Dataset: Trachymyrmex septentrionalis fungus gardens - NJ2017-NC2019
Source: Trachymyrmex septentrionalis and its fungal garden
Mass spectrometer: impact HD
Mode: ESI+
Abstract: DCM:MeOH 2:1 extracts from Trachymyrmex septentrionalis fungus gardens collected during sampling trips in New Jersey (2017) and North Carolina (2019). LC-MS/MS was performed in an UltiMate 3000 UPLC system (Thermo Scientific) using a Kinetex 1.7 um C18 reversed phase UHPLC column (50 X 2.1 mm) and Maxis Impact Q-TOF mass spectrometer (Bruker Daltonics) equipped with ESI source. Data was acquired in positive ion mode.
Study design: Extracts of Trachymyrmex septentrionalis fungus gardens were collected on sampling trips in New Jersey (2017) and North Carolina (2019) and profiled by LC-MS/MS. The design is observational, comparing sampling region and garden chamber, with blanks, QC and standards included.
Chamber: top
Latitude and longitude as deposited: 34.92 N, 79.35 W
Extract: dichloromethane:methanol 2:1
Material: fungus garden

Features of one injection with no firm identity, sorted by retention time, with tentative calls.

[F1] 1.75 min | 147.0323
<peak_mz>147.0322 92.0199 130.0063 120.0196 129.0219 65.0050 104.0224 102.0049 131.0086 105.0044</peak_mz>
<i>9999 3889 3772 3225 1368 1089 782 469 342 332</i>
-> Mass differences fit NH3 to 130.0063, H2O to 129.0219.

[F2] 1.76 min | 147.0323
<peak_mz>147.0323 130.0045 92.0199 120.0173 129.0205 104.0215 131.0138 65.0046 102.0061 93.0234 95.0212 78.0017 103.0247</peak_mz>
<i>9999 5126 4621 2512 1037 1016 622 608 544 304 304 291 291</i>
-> Mass differences fit NH3 to 130.0045, H2O to 129.0205.

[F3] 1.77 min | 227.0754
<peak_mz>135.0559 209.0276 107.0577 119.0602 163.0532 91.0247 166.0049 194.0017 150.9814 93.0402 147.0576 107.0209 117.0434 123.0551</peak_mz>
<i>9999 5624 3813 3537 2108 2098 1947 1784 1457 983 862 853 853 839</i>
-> Small ions: 123.0551 C6H7N2O+.

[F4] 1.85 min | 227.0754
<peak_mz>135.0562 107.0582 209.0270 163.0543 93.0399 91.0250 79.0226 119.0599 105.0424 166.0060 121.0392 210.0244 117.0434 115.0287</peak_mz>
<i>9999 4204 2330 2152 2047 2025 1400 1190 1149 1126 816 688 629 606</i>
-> Small ions: 121.0392 C6H5N2O+.

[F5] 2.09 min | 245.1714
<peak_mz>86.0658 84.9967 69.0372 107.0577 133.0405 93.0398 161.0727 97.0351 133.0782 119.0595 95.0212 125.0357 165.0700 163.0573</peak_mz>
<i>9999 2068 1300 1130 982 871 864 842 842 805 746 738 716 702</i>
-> No annotation.

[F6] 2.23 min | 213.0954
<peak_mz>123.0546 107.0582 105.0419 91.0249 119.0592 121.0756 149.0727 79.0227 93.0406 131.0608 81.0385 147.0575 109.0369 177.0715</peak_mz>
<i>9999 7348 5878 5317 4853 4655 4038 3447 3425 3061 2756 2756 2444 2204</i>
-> Not annotated.

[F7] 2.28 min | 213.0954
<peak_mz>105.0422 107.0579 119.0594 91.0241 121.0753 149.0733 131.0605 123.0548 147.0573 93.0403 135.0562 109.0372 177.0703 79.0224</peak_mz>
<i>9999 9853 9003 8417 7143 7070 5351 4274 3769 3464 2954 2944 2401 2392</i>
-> Not annotated.

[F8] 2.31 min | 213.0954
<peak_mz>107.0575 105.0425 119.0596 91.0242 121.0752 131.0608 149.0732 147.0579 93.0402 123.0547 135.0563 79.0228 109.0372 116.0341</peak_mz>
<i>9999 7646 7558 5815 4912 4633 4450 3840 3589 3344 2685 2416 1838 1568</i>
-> Small ions: 116.0341 C4H6NO3+.

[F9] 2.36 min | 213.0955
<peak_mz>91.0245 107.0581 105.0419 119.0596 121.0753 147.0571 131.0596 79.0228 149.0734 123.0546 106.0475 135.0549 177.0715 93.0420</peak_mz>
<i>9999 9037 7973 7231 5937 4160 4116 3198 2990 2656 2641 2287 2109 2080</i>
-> Unassigned.

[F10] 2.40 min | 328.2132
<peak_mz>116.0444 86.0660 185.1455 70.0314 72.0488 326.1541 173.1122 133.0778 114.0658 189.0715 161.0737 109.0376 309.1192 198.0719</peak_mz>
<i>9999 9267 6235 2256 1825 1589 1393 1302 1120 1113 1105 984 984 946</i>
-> Small ions: 114.0658 C4H8N3O+.

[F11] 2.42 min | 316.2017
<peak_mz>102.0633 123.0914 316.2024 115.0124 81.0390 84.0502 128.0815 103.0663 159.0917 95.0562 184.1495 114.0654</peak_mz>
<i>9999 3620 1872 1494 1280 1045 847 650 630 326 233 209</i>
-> Small ions: 159.0917 C10H11N2+, 128.0815 C5H10N3O+, 123.0914 C7H11N2+.

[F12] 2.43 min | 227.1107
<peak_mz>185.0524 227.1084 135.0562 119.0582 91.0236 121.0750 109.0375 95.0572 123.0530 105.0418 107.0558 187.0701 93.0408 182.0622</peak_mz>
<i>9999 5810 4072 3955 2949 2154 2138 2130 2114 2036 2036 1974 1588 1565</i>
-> No annotation.

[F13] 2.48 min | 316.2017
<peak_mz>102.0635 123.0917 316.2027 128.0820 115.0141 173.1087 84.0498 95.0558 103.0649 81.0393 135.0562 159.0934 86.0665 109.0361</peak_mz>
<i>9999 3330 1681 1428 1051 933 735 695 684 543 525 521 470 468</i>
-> Small ions: 128.0820 C5H10N3O+, 123.0917 C7H11N2+.

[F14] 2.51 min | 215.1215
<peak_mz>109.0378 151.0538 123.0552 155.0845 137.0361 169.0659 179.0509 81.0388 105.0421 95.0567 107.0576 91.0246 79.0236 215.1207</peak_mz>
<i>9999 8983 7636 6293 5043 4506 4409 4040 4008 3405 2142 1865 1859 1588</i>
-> No annotation.

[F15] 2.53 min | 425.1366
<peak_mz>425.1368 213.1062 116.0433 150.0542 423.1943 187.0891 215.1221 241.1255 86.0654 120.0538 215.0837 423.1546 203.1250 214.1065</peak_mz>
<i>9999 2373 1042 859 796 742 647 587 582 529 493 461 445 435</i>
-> Unknown.

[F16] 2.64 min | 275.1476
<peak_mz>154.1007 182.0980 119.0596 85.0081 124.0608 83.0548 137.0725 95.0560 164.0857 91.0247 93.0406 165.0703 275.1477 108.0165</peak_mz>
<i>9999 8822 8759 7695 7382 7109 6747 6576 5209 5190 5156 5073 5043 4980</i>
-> No annotation.

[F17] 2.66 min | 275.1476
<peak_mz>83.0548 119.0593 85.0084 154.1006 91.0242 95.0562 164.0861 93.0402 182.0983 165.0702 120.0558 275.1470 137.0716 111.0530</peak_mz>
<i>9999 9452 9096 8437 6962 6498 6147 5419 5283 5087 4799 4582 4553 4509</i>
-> Small ions: 120.0558 C6H6N3+.

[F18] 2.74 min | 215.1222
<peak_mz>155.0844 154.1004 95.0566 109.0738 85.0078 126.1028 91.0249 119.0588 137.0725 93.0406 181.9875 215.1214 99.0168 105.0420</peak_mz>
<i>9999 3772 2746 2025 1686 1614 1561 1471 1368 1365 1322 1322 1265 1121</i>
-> No confident match or formula.

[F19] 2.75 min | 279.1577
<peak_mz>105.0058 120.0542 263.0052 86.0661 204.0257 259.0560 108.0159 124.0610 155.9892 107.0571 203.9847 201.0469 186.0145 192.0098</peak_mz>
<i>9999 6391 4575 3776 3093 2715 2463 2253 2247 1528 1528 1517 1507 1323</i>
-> No annotation.

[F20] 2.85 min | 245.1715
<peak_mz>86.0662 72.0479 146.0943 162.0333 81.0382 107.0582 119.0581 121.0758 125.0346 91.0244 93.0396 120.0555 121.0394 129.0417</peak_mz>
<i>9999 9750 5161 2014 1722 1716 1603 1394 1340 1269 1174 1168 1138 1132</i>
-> Small ions: 121.0758 C7H9N2+.

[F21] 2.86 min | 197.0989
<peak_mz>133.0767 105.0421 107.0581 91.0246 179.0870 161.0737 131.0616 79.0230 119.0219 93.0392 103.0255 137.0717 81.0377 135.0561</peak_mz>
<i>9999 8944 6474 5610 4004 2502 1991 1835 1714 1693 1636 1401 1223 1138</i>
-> Mass differences fit H2O to 179.0870.

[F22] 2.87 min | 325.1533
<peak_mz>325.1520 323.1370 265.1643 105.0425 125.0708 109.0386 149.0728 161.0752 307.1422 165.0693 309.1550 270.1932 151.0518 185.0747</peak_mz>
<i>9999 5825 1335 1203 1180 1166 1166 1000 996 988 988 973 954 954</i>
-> Mass differences fit H2O to 307.1422. Small ions: 125.0708 C6H9N2O+.

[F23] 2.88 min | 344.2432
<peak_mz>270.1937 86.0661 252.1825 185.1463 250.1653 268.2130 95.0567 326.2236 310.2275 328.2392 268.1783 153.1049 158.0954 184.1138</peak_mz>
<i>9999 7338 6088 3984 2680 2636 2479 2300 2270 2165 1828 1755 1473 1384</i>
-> No confident match or formula.

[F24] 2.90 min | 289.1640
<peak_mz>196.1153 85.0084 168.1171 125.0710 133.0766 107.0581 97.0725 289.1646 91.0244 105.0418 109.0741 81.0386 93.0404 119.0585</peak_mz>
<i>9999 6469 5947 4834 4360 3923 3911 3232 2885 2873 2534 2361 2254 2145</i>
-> Small ions: 125.0710 C6H9N2O+.

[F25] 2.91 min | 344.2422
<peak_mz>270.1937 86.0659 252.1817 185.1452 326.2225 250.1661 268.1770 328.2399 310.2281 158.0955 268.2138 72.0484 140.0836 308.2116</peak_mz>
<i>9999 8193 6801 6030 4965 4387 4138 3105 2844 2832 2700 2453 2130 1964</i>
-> No confident match or formula.

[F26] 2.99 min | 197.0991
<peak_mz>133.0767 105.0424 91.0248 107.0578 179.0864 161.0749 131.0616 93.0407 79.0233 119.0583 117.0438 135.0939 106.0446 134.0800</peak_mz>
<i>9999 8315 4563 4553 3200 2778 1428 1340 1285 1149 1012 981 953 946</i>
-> No annotation.

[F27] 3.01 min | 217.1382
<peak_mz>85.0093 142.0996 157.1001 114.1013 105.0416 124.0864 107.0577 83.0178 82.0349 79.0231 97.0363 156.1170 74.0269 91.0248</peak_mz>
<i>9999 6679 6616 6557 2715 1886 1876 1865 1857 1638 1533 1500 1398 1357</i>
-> No confident match or formula.

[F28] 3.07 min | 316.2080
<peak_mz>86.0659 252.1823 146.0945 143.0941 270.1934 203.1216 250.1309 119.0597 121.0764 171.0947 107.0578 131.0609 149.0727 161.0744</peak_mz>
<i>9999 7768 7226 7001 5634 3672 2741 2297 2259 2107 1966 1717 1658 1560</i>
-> Unassigned.

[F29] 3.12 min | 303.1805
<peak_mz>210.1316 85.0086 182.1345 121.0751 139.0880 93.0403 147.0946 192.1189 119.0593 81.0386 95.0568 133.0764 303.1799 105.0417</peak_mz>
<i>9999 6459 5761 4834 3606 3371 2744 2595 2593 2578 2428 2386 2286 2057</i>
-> Small ions: 133.0764 C8H9N2+.
